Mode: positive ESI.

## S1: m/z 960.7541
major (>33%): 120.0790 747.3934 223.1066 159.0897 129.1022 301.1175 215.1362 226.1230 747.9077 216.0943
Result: By mass alone: 129.1022 C6H13N2O+. No formula scored well. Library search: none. Observed at 5.7 min.

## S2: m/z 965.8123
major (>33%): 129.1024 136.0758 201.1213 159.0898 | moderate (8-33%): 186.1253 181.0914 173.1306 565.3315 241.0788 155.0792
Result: By mass alone: 136.0758 C8H10NO+, 129.1024 C6H13N2O+. Commonly read as 136.0758 (tyrosine immonium), though other structures fit. No formula scored well. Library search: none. Observed at 6.8 min.

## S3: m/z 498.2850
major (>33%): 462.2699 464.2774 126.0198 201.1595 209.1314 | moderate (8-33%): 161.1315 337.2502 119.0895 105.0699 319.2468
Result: Best ion formula, uncertain: C26H44NO6S+. Observed at 5.7 min.

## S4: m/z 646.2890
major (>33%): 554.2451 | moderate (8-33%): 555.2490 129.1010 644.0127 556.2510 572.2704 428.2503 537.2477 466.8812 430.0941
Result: No formula scored well. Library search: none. Observed at 5.9 min.

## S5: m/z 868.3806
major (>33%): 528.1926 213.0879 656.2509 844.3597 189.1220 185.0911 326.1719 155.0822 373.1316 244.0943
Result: No formula scored well. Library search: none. Observed at 3.3 min.

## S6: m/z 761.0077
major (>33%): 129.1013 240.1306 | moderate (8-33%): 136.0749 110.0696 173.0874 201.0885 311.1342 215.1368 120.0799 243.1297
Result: By mass alone: 120.0799 C8H10N+. Commonly read as 120.0799 (phenylalanine immonium), though other structures fit. No formula scored well. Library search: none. Observed at 6.6 min.

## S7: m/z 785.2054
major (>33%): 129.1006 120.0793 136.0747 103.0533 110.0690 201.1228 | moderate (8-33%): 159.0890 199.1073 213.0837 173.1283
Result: By mass alone: 103.0533 C8H7+. No formula scored well. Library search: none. Observed at 6.8 min.

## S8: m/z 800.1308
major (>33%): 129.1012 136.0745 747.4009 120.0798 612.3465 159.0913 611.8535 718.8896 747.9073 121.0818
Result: By mass alone: 120.0798 C8H10N+. Commonly read as 120.0798 (phenylalanine immonium), though other structures fit. No formula scored well. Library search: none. Observed at 5.7 min.

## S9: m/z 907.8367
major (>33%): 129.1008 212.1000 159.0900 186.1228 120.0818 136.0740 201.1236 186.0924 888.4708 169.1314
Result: No formula scored well. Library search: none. Observed at 6.8 min.

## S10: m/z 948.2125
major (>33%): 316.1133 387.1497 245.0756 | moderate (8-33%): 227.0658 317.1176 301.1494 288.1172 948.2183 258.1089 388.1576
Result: No formula scored well. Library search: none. Observed at 3.9 min.

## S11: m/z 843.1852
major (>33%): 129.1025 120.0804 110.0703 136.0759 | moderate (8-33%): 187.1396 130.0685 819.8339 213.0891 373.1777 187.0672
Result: By mass alone: 136.0759 C8H10NO+, 129.1025 C6H13N2O+, 120.0804 C8H10N+. Commonly read as 136.0759 (tyrosine immonium), 120.0804 (phenylalanine immonium), though other structures fit. No formula scored well. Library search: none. Observed at 6.1 min.

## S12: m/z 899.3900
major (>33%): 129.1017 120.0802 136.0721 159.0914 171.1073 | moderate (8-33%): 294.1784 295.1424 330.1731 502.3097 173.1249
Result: By mass alone: 120.0802 C8H10N+. Commonly read as 120.0802 (phenylalanine immonium), though other structures fit. No formula scored well. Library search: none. Observed at 6.1 min.

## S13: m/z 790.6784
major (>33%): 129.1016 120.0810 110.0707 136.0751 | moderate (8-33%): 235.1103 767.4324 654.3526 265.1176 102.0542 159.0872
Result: By mass alone: 120.0810 C8H10N+, 102.0542 C4H8NO2+. Commonly read as 120.0810 (phenylalanine immonium), though other structures fit. No formula scored well. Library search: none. Observed at 6.5 min.

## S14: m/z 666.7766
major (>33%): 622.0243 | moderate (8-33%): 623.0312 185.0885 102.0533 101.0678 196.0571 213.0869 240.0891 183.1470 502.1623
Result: By mass alone: 102.0533 C4H8NO2+. No formula scored well. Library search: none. Observed at 3.4 min.

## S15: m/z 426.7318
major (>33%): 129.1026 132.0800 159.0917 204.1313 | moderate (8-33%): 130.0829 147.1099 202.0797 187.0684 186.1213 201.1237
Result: By mass alone: 132.0800 C9H10N+, 129.1026 C6H13N2O+. No formula scored well. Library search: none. Observed at 3.3 min.

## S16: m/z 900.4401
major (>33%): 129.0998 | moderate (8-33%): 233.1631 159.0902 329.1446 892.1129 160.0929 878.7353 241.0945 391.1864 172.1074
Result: No formula scored well. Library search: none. Observed at 5.5 min.

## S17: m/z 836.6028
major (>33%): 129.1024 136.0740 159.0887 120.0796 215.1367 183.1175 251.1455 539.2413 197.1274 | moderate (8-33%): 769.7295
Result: By mass alone: 129.1024 C6H13N2O+. No formula scored well. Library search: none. Observed at 6.9 min.

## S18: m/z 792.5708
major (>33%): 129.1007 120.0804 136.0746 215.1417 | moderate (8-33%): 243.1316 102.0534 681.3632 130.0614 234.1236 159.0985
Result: By mass alone: 120.0804 C8H10N+, 102.0534 C4H8NO2+. Commonly read as 120.0804 (phenylalanine immonium), though other structures fit. No formula scored well. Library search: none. Observed at 6.0 min.

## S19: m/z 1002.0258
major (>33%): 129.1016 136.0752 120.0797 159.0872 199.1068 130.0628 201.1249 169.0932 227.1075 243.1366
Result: By mass alone: 120.0797 C8H10N+. Commonly read as 120.0797 (phenylalanine immonium), though other structures fit. No formula scored well. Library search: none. Observed at 6.8 min.

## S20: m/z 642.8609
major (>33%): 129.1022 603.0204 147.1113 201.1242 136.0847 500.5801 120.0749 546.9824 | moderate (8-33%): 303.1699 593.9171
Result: By mass alone: 147.1113 C6H15N2O2+, 129.1022 C6H13N2O+. No formula scored well. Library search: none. Observed at 4.7 min.

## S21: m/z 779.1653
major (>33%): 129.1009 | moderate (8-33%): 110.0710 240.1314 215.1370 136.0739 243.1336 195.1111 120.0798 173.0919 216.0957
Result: By mass alone: 120.0798 C8H10N+. No formula scored well. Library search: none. Observed at 6.6 min.

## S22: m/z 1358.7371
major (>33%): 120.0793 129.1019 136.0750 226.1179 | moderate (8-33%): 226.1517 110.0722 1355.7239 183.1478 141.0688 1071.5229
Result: By mass alone: 141.0688 C11H9+. No formula scored well. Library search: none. Observed at 6.6 min.

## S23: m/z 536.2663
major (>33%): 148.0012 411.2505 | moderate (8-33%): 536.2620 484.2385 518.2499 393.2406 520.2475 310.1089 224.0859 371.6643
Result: Composition C26H43NNaO7S+; not identified further. A better scan would help confirm this. Observed at 5.4 min.
Peak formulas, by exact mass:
224.0859 C12H16O2S+•
518.2499 C26H41NNaO6S+ (H2O lost)
520.2475 C26H41NaO7S+•
536.2620 C26H43NNaO7S+ (precursor)

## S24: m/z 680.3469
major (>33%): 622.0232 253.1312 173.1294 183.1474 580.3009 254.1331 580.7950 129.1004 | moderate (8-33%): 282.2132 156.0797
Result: By mass alone: 156.0797 C11H10N+. No formula scored well. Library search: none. Observed at 4.4 min.

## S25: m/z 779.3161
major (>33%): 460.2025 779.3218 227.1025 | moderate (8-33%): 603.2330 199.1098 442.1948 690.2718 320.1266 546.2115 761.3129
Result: Best ion formula, uncertain: C33H47N8O14+. Observed at 2.7 min.
Peak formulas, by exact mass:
199.1098 C14H15O+
442.1948 C23H28N3O6+
690.2718 C30H40N7O12+ (C3H7NO2 lost)
779.3218 C33H47N8O14+ (precursor)
Candidates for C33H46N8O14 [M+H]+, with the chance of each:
CC(NC(=O)C(CO)NC(=O)CNC(=O)C(CCC(=O)O)NC(=O)C1CCCN1C(=O)C(CC(=O)O)NC(=O)CNC(=O)C(N)Cc1ccccc1)C(=O)O (in silico), p=0.15
something else, p=0.85

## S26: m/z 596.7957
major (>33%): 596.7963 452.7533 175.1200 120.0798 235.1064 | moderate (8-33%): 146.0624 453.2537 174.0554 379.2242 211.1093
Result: By mass alone: 120.0798 C8H10N+. Commonly read as 120.0798 (phenylalanine immonium), though other structures fit. No formula scored well. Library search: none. Observed at 4.0 min.

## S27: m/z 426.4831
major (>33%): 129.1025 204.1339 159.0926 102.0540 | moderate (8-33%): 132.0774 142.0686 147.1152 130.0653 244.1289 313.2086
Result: By mass alone: 130.0653 C9H8N+, 129.1025 C6H13N2O+, 102.0540 C4H8NO2+. Commonly read as 130.0653 (indole methylene), though other structures fit. No formula scored well. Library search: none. Observed at 3.3 min.

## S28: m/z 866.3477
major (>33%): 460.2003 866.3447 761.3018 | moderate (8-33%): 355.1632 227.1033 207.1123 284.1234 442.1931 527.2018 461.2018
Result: Best ion formula, uncertain: C36H52N9O16+. Observed at 2.8 min.
Peak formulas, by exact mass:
207.1123 C11H15N2O2+
227.1033 C11H11N6+
761.3018 C33H45N8O13+
866.3447 C36H52N9O16+ (precursor)

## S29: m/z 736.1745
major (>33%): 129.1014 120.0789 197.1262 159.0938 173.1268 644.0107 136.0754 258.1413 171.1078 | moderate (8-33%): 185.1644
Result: No formula scored well. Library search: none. Observed at 6.8 min.

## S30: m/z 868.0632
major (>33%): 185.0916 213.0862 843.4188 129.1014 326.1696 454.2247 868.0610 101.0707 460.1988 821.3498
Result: By mass alone: 101.0707 C4H9N2O+. No formula scored well. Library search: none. Observed at 3.1 min.

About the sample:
Organism: Mus musculus
Instrument: maXis
Preparation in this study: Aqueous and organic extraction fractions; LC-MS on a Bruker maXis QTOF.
Sample metadata: extract: aqueous
Study: Mouse dataset
Keywords: Mouse
Repository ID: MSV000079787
